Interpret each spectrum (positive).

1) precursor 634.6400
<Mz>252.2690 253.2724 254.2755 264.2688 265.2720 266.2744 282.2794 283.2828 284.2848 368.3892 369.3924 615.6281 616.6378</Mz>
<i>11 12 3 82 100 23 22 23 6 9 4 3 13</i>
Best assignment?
Best ion formula, uncertain: C42H82NO2+. What was isolated is the M+2 isotope of that ion. Eluted at 25.4 min.

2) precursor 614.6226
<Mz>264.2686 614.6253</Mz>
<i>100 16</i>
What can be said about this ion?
Best ion formula, uncertain: C42H80NO+. This ion alone may not settle the call. Eluted at 25.4 min.
Assigned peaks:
614.6253 C42H80NO+ (precursor)
264.2686 C18H34N+

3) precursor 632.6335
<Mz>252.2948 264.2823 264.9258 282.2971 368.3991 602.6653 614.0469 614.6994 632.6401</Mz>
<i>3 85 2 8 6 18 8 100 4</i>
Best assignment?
Ion formula C42H82NO2+; adduct and structure open. This scan alone may not settle the call. Some main peaks are unassigned, so the spectrum may be mixed. Eluted at 25.5 min.

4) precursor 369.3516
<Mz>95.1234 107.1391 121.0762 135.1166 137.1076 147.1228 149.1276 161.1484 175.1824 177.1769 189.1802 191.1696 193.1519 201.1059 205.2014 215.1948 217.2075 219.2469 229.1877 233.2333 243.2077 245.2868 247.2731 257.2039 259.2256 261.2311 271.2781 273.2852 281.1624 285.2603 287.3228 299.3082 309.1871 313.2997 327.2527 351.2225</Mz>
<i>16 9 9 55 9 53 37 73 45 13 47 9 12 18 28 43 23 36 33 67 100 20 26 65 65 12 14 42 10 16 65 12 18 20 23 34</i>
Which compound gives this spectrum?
Best ion formula, uncertain: C27H45+. This scan alone may not settle the call. Some main peaks are unassigned, so the spectrum may be mixed. Eluted at 25.5 min.

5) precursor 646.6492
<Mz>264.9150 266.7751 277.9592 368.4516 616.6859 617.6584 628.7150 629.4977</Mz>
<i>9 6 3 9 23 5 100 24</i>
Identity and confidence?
Ion formula C43H84NO2+; adduct and structure open. This scan alone may not settle the call. Some main peaks are unassigned, so the spectrum may be mixed. Eluted at 25.5 min.

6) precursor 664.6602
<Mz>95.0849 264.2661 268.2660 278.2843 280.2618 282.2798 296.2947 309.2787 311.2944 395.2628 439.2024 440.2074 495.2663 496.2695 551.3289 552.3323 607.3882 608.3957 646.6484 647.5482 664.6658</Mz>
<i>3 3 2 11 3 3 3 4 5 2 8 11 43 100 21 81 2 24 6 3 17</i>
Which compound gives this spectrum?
Best ion formula, uncertain: C43H86NO3+. Some main peaks are unassigned, so the spectrum may be mixed. Eluted at 25.5 min.

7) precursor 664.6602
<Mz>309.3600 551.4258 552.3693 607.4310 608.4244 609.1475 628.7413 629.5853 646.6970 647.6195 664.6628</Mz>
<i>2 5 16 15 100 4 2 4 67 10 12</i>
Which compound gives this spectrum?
Ion formula C43H86NO3+; adduct and structure open. This scan alone may not settle the call. Some main peaks are unassigned, so the spectrum may be mixed. Eluted at 25.5 min.

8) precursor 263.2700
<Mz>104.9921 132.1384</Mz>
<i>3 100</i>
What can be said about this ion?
Best ion formula, uncertain: C14H35N2O2+. Eluted at 25.6 min.
Assigned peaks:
132.1384 C7H18NO+

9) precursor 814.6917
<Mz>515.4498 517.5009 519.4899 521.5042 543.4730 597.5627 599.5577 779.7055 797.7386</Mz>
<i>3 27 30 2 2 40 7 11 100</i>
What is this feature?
Ion formula C51H92NO6+; adduct and structure open. This scan alone may not settle the call. Some main peaks are unassigned, so the spectrum may be mixed. Eluted at 25.7 min.

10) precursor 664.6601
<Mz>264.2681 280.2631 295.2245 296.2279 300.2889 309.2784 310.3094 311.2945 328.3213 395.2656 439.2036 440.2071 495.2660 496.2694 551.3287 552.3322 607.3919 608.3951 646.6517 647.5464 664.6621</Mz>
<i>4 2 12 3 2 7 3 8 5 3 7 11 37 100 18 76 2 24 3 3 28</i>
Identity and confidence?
Best ion formula, uncertain: C43H86NO3+. Some main peaks are unassigned, so the spectrum may be mixed. Eluted at 25.7 min.

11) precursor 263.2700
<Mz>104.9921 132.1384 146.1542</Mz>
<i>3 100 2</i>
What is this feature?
Best ion formula, uncertain: C14H35N2O2+. Eluted at 25.7 min.
Assigned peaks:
132.1384 C7H18NO+

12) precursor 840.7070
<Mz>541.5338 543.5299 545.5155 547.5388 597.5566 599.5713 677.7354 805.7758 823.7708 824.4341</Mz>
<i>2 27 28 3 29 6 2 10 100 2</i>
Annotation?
Best ion formula, uncertain: C53H94NO6+. This scan alone may not settle the call. Some main peaks are unassigned, so the spectrum may be mixed. Eluted at 25.8 min.

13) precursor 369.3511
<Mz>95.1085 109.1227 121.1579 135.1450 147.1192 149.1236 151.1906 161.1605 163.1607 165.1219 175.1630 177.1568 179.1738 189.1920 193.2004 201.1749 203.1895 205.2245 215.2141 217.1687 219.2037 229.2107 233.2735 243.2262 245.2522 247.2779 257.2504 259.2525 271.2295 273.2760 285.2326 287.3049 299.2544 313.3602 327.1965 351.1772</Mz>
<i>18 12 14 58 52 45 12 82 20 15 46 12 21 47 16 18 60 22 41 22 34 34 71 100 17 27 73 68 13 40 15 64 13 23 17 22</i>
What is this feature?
Best ion formula, uncertain: C27H45+. This scan alone may not settle the call. Some main peaks are unassigned, so the spectrum may be mixed. Eluted at 25.8 min.

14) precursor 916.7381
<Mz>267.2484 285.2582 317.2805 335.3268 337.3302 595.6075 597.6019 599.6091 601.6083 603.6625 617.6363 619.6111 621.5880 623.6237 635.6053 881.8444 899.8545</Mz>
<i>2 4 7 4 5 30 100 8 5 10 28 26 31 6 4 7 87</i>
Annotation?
Best ion formula, uncertain: C59H98NO6+. Eluted at 25.9 min.

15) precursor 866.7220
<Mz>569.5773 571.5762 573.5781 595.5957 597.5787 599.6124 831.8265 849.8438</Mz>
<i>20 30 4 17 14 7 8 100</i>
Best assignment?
Best ion formula, uncertain: C55H96NO6+. Some main peaks are unassigned, so the spectrum may be mixed. Eluted at 25.9 min.

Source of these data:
Organism or sample type: Homo sapiens
Mass spectrometer: LTQ Velos ETD
Run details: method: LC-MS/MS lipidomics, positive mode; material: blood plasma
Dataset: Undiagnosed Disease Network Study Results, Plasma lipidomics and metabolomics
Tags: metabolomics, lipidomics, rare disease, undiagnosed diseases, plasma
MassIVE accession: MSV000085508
